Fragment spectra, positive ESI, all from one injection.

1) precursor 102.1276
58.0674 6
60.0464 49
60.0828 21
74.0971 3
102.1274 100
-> Ion formula probably C6H16N+. Possibly formed in the source. Elutes at 10.8 min.

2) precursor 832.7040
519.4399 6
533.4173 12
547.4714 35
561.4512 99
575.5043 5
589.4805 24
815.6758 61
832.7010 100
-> Ion formula probably C51H94NO7+. Confidence 0.54. Elutes at 8.7 min.
Peak assignments: 519.4399 C33H59O4+ | 533.4173 C33H57O5+ | 547.4714 C35H63O4+ | 561.4512 C35H61O5+ | 575.5043 C37H67O4+ | 589.4805 C37H65O5+ | 815.6758 C51H91O7+ loss of NH3 | 832.7010 precursor

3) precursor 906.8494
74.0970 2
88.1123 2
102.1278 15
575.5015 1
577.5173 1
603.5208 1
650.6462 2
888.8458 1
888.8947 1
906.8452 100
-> Ion formula probably C57H112NO6+. Likely class: Glycerolipids. Confidence 0.84. Elutes at 10.4 min.
Peak assignments: 577.5173 C37H69O4+ | 650.6462 C42H84NO3+ | 906.8452 precursor

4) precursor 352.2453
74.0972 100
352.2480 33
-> Ion formula probably C20H34NO4+. Confidence 0.75. Elutes at 11.4 min.
Peak assignments: 74.0972 C4H12N+ | 352.2480 precursor

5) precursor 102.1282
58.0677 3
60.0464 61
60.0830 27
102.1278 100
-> Ion formula probably C6H16N+. Elutes at 8.6 min.

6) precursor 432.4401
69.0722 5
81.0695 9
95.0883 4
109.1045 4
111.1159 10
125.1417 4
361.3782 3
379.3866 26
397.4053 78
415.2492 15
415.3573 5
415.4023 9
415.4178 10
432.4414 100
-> Ion formula probably C26H58NO3+. This scan alone may not settle the call. Confidence 0.73. Elutes at 6.2 min.
Peak assignments: 81.0695 C6H9+ | 111.1159 C8H15+ | 397.4053 C26H53O2+ loss of H2O + NH3 | 432.4414 precursor

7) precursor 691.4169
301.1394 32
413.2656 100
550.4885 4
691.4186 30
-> Ion formula probably C40H60NaO8+. Confidence 0.55. Elutes at 11.8 min.
Peak assignments: 301.1394 C16H22NaO4+ | 691.4186 precursor

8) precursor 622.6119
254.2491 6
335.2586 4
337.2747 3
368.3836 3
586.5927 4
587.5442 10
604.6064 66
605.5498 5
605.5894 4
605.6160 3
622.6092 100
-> Composition C40H80NO3+; not identified further. This scan alone may not settle the call. Elutes at 8.4 min.

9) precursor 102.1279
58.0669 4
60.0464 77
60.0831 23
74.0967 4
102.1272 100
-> Ion formula probably C6H16N+. Elutes at 11.2 min.

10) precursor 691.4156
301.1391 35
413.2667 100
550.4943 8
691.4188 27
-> Ion formula probably C40H60NaO8+. This scan alone may not settle the call. Confidence 0.58. Elutes at 11.3 min.
Peak assignments: 301.1391 C16H22NaO4+ | 691.4188 precursor

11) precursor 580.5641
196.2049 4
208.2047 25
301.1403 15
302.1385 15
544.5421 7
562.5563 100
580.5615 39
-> Tentatively the lipid Cer 37:1;O2 (C37H73NO3, [M+H]+). Confidence 0.63. Elutes at 7.9 min.
Peak assignments: 196.2049 C13H26N+ | 208.2047 C14H26N+ | 544.5421 C37H70NO+ loss of 2 H2O | 562.5563 C37H72NO2+ loss of H2O | 580.5615 precursor

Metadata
Source: Aedes albopictus
This injection: time: 11 days post-oviposition; material: eggs; method: QTOF positive mode; treatment: short day photoperiod (8h light:16h dark), diapause
Dataset: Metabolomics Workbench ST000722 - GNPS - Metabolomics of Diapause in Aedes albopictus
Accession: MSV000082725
